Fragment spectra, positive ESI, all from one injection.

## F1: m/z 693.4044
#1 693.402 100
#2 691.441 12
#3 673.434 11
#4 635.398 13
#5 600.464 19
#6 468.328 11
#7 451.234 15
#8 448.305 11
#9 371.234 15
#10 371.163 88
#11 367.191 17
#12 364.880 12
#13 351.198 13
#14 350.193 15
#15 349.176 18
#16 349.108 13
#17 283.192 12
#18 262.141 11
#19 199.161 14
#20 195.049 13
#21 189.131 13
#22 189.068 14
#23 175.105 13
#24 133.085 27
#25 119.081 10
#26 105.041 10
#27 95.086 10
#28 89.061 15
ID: Tentative composition C32H62NaO14+. Another ion of the same compound would help confirm this. Elutes at 340 s.

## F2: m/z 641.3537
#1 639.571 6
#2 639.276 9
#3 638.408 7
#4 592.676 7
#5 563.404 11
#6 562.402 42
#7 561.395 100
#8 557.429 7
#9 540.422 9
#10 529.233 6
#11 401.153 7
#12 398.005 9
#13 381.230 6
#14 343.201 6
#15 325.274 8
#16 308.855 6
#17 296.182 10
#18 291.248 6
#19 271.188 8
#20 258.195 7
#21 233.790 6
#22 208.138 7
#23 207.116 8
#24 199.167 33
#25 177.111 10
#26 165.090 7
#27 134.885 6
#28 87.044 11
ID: Neutral losses: SO3 to 561.395. Fragments with one fitting formula: 87.044 C4H7O2+. Elutes at 341 s.

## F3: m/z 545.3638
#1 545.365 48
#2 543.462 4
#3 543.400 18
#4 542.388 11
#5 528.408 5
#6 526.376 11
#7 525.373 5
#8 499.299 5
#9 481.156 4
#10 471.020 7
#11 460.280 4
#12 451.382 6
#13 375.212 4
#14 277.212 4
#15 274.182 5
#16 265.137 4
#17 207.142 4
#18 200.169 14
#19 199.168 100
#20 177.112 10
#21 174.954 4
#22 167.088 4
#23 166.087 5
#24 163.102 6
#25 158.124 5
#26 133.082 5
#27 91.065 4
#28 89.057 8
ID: Tentative composition C27H54NaO9+. Another ion of the same compound would help confirm this. (p = 0.62). Elutes at 341 s.
Annotated peaks: m/z 199.168 C12H23O2+; m/z 277.212 C16H30NaO2+; m/z 545.365 C27H54NaO9+ (precursor)

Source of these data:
Sample origin: Homo sapiens
Instrument: maXis
Study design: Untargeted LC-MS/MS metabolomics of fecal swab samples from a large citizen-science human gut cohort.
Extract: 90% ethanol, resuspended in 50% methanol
Clinical group: healthy
Material: feces
Dataset: AmericanGut3K dataset
MassIVE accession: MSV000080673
